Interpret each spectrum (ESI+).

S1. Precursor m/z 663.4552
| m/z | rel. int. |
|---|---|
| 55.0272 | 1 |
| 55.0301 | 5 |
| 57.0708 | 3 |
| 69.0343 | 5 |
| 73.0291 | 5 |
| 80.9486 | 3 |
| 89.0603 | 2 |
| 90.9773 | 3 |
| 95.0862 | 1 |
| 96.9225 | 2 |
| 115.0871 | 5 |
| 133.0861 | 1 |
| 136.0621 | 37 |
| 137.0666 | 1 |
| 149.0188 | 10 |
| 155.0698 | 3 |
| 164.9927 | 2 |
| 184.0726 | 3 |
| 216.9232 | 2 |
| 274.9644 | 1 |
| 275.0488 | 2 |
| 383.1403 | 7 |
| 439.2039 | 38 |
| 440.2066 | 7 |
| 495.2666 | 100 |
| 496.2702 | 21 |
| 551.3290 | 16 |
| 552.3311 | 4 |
[M+H]+ of C42H63O4P; a weak lead is Tris(2,4-di-tert-butylphenyl)phosphate, CC(C)(C)c1ccc(OP(=O)(Oc2ccc(C(C)(C)C)cc2C(C)(C)C)Oc2ccc(C(C)(C)C)cc2C(C)(C)C)c(C(C)(C)C)c1 or something close to it. Class: Organic phosphoric acids and derivatives. (p = 0.56). Elutes at 19.0 min.
Ranked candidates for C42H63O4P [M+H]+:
0.21 Tris(2,4-di-tert-butylphenyl)phosphate, CC(C)(C)c1ccc(OP(=O)(Oc2ccc(C(C)(C)C)cc2C(C)(C)C)Oc2ccc(C(C)(C)C)cc2C(C)(C)C)c(C(C)(C)C)c1
0.09 tris(2,6-ditert-butylphenyl) phosphate, CC(C)(C)c1cccc(C(C)(C)C)c1OP(=O)(Oc1c(C(C)(C)C)cccc1C(C)(C)C)Oc1c(C(C)(C)C)cccc1C(C)(C)C
0.09 tris(2,3-ditert-butylphenyl) phosphate, CC(C)(C)c1cccc(OP(=O)(Oc2cccc(C(C)(C)C)c2C(C)(C)C)Oc2cccc(C(C)(C)C)c2C(C)(C)C)c1C(C)(C)C
0.04 tris(2,5-ditert-butylphenyl) phosphate, CC(C)(C)c1ccc(C(C)(C)C)c(OP(=O)(Oc2cc(C(C)(C)C)ccc2C(C)(C)C)Oc2cc(C(C)(C)C)ccc2C(C)(C)C)c1
0.57 other
Peak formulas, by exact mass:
551.3290 C34H48O4P+
495.2666 C30H40O4P+
439.2039 C26H32O4P+
69.0343 C4H5O+

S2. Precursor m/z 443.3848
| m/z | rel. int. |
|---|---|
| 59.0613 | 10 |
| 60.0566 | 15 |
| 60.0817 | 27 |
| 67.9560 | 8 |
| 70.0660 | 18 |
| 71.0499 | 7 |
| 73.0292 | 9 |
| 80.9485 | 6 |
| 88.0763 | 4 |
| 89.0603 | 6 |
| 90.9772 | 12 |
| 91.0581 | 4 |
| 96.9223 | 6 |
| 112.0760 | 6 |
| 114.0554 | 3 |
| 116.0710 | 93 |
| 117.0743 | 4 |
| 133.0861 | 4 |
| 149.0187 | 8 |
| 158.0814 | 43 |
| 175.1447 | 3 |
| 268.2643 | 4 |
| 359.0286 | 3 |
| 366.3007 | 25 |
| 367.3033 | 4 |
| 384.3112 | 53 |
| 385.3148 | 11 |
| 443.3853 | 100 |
Tentative formulas, best first: C25H51N2O4+ (score 0.69, explains 75%). If right, neutral C25H50N2O4, [M+H]+. Assuming C25H51N2O4+: fragments: 384.3112 C22H42NO4+, 366.3007 C22H40NO3+, 158.0814 C7H12NO3+, 116.0710 C5H10NO2+, 112.0760 C6H10NO+, 73.0292 C3H5O2+, 71.0499 C4H7O+, 70.0660 C4H8N+, 60.0817 C3H10N+, 59.0613 C2H7N2+. Elutes at 19.0 min.

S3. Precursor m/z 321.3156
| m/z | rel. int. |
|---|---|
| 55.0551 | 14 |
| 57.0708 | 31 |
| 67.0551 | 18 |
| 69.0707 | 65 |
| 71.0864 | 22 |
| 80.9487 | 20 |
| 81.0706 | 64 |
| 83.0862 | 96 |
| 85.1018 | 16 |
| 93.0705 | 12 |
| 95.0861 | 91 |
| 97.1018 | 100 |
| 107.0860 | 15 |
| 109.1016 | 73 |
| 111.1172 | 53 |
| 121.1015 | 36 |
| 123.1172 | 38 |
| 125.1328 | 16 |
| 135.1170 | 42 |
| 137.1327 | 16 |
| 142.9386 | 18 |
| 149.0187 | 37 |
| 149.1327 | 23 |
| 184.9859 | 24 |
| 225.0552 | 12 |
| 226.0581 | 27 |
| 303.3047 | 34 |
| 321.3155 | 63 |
The ion is C22H41O+. This scan alone may not settle the call. (p = 0.97). Elutes at 19.0 min.
Peak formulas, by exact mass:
321.3155 C22H41O+ (precursor)
303.3047 C22H39+ loss of H2O
149.1327 C11H17+
137.1327 C10H17+
135.1170 C10H15+
125.1328 C9H17+
121.1015 C9H13+
111.1172 C8H15+
109.1016 C8H13+
107.0860 C8H11+
97.1018 C7H13+
95.0861 C7H11+
93.0705 C7H9+
85.1018 C6H13+
83.0862 C6H11+
81.0706 C6H9+
71.0864 C5H11+
69.0707 C5H9+
67.0551 C5H7+
57.0708 C4H9+
55.0551 C4H7+

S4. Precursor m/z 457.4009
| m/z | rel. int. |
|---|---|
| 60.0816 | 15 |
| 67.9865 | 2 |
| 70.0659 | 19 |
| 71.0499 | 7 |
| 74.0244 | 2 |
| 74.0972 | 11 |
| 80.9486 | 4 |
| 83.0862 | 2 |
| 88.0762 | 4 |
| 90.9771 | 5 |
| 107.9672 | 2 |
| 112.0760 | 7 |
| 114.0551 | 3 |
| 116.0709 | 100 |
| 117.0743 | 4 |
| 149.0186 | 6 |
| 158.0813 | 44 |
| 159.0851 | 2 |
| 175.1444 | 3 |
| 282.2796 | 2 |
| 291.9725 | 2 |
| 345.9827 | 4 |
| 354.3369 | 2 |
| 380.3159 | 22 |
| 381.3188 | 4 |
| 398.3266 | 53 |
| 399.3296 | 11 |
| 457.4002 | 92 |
Tentative formulas, best first: C26H53N2O4+ (score 0.49, explains 67%). Small ions: 116.0709 C5H10NO2+, 112.0760 C6H10NO+, 74.0972 C4H12N+, 71.0499 C4H7O+, 70.0659 C4H8N+, 60.0816 C3H10N+. Often a marker: 70.0659 (proline immonium); isomers are possible. Elutes at 19.1 min.

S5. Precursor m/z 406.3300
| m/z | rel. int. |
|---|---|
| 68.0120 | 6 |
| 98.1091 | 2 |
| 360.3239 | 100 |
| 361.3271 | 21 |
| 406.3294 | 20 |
Tentative composition C23H45NNaO3+. (p = 0.51). Elutes at 19.1 min.
Ranked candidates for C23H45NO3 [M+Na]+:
0.30 Serinolamide A, CCCCCCCCCCCCCC=CCCC(=O)N(C)C(CO)COC
0.70 other
Peak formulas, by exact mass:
406.3294 C23H45NNaO3+ (precursor)
360.3239 C22H43NNaO+ loss of CH2O2
68.0120 CH3NNaO+

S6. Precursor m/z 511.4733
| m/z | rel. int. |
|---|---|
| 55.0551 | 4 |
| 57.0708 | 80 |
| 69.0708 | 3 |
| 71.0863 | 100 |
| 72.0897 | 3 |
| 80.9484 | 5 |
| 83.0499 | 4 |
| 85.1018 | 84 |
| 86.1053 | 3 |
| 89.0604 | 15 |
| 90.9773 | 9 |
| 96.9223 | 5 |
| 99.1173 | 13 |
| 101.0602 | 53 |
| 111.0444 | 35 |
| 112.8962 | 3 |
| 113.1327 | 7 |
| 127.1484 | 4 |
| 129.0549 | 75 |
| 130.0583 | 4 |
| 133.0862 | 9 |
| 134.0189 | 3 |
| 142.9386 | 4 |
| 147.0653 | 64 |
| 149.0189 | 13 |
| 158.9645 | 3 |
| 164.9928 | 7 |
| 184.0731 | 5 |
The ion is C32H63O4+. Class: Fatty Acyls. This scan alone may not settle the call. (p = 0.93). Elutes at 19.1 min.
Peak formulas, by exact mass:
147.0653 C6H11O4+
129.0549 C6H9O3+
127.1484 C9H19+
113.1327 C8H17+
111.0444 C6H7O2+
101.0602 C5H9O2+
99.1173 C7H15+
85.1018 C6H13+
71.0863 C5H11+
57.0708 C4H9+

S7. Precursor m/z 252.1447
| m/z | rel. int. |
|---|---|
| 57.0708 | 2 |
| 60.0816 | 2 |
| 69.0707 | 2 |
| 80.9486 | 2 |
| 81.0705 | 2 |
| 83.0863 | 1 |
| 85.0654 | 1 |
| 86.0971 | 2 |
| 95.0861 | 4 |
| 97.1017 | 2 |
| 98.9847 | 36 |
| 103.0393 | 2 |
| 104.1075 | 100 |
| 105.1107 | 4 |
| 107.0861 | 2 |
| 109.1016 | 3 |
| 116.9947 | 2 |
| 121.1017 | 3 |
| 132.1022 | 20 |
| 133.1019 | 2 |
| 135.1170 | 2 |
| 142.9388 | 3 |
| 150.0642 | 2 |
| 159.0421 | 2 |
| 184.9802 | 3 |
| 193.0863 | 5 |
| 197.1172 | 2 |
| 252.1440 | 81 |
Likely formula C10H22NO6 ([M]+, ion C10H22NO6+). This scan alone may not settle the call. (p = 0.71). Elutes at 19.2 min.
Ranked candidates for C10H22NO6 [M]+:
0.13 C[N+](C)(C)CCOC(=O)C(O)C(O)C(O)CO (in silico)
0.87 other
Peak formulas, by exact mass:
252.1440 C10H22NO6+ (precursor)
132.1022 C6H14NO2+
104.1075 C5H14NO+
95.0861 C7H11+

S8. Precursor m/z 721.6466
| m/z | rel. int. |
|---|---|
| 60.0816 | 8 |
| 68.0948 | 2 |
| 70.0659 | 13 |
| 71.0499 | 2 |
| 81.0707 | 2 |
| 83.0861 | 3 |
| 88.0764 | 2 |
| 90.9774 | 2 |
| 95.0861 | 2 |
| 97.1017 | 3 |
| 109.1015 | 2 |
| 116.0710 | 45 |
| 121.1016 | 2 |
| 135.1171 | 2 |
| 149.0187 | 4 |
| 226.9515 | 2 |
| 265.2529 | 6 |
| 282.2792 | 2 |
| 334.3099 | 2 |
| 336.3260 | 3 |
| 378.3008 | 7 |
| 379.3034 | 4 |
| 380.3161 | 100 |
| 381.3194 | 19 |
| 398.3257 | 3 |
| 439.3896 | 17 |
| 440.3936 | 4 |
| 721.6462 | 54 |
Tentative formulas, best first: C44H85N2O5+ (score 0.72, explains 71%). Assuming C44H85N2O5+: fragment formulas: 439.3896 C26H51N2O3+, 380.3161 C23H42NO3+, 378.3008 C23H40NO3+, 265.2529 C18H33O+, 116.0710 C5H10NO2+, 70.0659 C4H8N+, 60.0816 C3H10N+. Elutes at 19.1 min.

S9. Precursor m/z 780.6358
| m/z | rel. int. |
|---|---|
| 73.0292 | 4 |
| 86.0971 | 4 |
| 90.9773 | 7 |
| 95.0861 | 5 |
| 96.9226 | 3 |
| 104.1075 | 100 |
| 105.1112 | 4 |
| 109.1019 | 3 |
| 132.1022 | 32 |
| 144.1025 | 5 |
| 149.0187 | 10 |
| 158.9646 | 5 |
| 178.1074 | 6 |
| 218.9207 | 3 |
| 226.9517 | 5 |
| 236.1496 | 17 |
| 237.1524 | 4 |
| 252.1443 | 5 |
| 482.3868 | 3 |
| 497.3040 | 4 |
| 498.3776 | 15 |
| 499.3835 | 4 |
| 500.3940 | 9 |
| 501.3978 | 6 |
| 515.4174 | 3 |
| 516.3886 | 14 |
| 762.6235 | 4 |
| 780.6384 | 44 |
Likely formula C46H85NO8 ([M+H]+, ion C46H86NO8+). (p = 0.73). Elutes at 19.1 min.
Peak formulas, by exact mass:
780.6384 C46H86NO8+ (precursor)
252.1443 C10H22NO6+
236.1496 C10H22NO5+
178.1074 C7H16NO4+
144.1025 C7H14NO2+
132.1022 C6H14NO2+
104.1075 C5H14NO+
95.0861 C7H11+
86.0971 C5H12N+
73.0292 C3H5O2+

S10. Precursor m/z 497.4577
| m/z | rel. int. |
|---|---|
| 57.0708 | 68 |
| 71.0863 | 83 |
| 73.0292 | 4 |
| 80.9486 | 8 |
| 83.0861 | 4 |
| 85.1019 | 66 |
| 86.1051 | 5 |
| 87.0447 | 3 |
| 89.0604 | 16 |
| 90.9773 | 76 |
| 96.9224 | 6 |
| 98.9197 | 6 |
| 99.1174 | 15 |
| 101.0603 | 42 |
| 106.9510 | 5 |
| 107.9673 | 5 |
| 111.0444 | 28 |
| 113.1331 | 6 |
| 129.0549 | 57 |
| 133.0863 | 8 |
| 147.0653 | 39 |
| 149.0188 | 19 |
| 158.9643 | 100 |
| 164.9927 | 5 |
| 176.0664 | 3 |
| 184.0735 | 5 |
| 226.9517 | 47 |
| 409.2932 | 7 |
Small ions: 133.0863 C6H13O3+, 129.0549 C6H9O3+, 113.1331 C8H17+, 111.0444 C6H7O2+, 101.0603 C5H9O2+, 99.1174 C7H15+, 89.0604 C4H9O2+, 85.1019 C6H13+, 71.0863 C5H11+, 57.0708 C4H9+. Often a marker: 89.0604 (polyethylene glycol unit); isomers are possible. Elutes at 19.1 min.

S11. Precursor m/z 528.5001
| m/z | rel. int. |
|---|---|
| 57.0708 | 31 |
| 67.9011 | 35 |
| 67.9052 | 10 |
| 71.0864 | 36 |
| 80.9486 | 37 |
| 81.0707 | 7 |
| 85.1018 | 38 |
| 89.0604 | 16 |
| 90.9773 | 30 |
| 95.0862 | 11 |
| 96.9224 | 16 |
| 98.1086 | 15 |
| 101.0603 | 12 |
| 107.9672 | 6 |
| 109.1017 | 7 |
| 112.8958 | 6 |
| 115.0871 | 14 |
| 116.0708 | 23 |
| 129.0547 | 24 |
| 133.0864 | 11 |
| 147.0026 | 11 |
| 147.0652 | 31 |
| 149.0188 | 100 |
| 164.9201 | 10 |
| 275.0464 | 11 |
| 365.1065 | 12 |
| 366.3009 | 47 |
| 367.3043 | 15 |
Tentative composition C32H66NO4+. This ion alone may not settle the call. Some main peaks are unassigned, so the spectrum may be mixed. Elutes at 19.0 min.

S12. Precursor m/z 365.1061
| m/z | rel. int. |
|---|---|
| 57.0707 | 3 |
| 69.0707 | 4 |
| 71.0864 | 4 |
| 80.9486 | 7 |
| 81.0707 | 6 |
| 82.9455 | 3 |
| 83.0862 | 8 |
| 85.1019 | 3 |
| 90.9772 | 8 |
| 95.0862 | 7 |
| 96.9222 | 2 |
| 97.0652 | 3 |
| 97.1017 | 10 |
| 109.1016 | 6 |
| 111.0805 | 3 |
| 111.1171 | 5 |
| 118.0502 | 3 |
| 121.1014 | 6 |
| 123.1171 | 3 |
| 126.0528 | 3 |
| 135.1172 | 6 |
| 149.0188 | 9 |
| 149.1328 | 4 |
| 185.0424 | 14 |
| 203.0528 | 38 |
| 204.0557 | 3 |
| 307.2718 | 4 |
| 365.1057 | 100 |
Tentative composition C12H22NaO11+. Class: Organooxygen compounds. (p = 0.84). Elutes at 18.9 min.
Peak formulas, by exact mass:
365.1057 C12H22NaO11+ (precursor)
203.0528 C6H12NaO6+
185.0424 C6H10NaO5+
135.1172 C10H15+
121.1014 C9H13+
111.1171 C8H15+
111.0805 C7H11O+
109.1016 C8H13+
97.1017 C7H13+
97.0652 C6H9O+
95.0862 C7H11+
85.1019 C6H13+
83.0862 C6H11+
81.0707 C6H9+
71.0864 C5H11+
69.0707 C5H9+
57.0707 C4H9+

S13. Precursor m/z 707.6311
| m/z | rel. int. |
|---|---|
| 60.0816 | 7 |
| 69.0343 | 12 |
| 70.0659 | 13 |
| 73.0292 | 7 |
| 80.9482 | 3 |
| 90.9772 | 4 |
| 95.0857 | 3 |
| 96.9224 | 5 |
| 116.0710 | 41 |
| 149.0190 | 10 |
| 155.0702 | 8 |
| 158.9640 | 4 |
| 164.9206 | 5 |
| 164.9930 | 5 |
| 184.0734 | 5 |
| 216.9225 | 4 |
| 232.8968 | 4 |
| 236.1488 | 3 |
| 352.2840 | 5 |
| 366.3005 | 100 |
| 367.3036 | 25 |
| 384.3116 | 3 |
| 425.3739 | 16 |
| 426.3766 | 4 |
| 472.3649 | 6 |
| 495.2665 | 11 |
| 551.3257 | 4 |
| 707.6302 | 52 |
Tentative formulas, best first: C43H83N2O5+ (score 0.24, explains 52%). Small ions: 116.0710 C5H10NO2+, 73.0292 C3H5O2+, 70.0659 C4H8N+, 69.0343 C4H5O+, 60.0816 C3H10N+. Elutes at 19.1 min.

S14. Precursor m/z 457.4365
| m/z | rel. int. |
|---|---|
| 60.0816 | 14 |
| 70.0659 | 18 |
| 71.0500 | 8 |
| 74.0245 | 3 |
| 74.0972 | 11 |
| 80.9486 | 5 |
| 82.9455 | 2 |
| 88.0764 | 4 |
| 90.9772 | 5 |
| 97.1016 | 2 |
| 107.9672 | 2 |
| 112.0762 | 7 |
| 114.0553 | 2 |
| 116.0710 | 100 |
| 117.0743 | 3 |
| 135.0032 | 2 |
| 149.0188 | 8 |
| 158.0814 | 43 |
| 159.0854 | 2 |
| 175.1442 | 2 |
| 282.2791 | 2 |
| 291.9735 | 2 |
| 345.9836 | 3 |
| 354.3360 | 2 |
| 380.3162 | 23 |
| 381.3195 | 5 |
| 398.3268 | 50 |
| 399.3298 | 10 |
Small ions: 116.0710 C5H10NO2+, 112.0762 C6H10NO+, 74.0972 C4H12N+, 71.0500 C4H7O+, 70.0659 C4H8N+, 60.0816 C3H10N+. Often a marker: 70.0659 (proline immonium); isomers are possible. Elutes at 19.0 min.

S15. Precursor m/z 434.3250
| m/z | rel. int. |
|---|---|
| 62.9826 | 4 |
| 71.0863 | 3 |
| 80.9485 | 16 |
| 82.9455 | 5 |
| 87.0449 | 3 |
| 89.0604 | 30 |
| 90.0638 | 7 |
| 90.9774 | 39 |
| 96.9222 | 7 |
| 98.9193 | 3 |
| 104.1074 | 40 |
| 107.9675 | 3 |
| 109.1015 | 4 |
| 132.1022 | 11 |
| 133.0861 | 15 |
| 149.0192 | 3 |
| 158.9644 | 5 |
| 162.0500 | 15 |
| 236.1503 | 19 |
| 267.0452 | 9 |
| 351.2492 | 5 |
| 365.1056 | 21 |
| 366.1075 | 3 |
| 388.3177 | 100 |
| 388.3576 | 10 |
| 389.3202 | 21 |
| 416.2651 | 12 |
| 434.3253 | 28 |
Small ions: 132.1022 C6H14NO2+, 104.1074 C5H14NO+, 89.0604 C4H9O2+. Often a marker: 104.1074 (choline), 89.0604 (polyethylene glycol unit); isomers are possible. Elutes at 19.1 min.

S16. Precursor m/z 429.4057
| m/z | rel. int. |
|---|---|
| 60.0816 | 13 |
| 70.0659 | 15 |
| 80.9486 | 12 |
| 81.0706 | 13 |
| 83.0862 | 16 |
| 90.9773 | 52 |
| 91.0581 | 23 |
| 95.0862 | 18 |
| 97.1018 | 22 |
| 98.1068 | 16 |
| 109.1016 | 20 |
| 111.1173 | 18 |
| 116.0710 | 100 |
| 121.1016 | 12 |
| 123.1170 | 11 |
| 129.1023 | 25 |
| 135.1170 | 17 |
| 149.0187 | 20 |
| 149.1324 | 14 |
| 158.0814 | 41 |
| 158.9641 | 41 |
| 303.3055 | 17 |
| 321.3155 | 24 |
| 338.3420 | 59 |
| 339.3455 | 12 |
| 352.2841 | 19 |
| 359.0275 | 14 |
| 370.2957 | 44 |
Small ions: 135.1170 C10H15+, 121.1016 C9H13+, 116.0710 C5H10NO2+, 111.1173 C8H15+, 109.1016 C8H13+, 97.1018 C7H13+, 95.0862 C7H11+, 83.0862 C6H11+, 81.0706 C6H9+, 70.0659 C4H8N+, 60.0816 C3H10N+. Often a marker: 70.0659 (proline immonium); isomers are possible. Elutes at 19.0 min.

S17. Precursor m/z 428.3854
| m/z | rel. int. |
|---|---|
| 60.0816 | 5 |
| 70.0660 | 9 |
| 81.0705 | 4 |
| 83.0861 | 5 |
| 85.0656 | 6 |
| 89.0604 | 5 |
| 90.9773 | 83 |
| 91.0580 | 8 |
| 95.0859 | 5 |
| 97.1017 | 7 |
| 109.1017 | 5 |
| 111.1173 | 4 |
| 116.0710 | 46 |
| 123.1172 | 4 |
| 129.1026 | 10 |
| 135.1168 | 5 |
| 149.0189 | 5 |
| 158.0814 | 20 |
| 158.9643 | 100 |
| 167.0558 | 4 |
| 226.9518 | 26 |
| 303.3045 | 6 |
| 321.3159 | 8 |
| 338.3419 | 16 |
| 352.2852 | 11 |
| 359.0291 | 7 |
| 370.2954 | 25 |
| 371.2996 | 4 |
Small ions: 129.1026 C6H13N2O+, 116.0710 C5H10NO2+, 97.1017 C7H13+, 85.0656 C5H9O+, 83.0861 C6H11+, 70.0660 C4H8N+, 60.0816 C3H10N+. Elutes at 19.2 min.

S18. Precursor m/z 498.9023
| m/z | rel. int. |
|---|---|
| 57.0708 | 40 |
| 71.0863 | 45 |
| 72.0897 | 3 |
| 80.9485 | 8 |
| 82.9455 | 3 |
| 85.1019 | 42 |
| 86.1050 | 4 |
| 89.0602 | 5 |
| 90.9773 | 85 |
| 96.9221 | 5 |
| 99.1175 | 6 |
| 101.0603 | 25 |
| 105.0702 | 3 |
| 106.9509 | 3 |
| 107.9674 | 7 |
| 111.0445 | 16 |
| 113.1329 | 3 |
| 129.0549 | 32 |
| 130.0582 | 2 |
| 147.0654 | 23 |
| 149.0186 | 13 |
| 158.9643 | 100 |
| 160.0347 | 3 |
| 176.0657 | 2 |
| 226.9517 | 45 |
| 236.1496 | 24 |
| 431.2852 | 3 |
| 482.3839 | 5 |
Probably not a sample metabolite as such: salt cluster ion, C7H3O10F6Na6+. This scan alone may not settle the call. (p = 0.94). Elutes at 19.1 min.

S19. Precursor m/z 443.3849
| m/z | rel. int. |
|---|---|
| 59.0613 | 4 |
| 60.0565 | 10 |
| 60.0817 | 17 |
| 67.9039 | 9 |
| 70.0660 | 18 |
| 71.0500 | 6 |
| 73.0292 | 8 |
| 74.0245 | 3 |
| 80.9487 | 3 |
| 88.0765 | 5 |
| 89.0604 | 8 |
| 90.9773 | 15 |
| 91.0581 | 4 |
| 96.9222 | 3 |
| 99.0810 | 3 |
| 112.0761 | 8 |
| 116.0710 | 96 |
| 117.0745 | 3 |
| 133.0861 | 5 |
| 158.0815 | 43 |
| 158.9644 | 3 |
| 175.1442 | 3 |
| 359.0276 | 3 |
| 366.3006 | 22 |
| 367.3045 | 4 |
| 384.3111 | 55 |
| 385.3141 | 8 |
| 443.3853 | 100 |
Tentative formulas, best first: C25H51N2O4+ (score 0.70, explains 74%). If right, neutral C25H50N2O4, [M+H]+. Assuming C25H51N2O4+: main product ions: 384.3111 C22H42NO4+, 366.3006 C22H40NO3+, 158.0815 C7H12NO3+, 116.0710 C5H10NO2+, 112.0761 C6H10NO+, 88.0765 C4H10NO+, 73.0292 C3H5O2+, 71.0500 C4H7O+, 70.0660 C4H8N+, 60.0817 C3H10N+, 59.0613 C2H7N2+. Elutes at 19.2 min.

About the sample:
Sample origin: Mus musculus
Instrument: Q Exactive Plus
Study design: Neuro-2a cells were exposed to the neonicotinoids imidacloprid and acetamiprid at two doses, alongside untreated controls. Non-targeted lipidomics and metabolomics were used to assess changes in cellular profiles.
This injection: material: cells; treatment: imidacloprid; strain: Neuro-2a
Title: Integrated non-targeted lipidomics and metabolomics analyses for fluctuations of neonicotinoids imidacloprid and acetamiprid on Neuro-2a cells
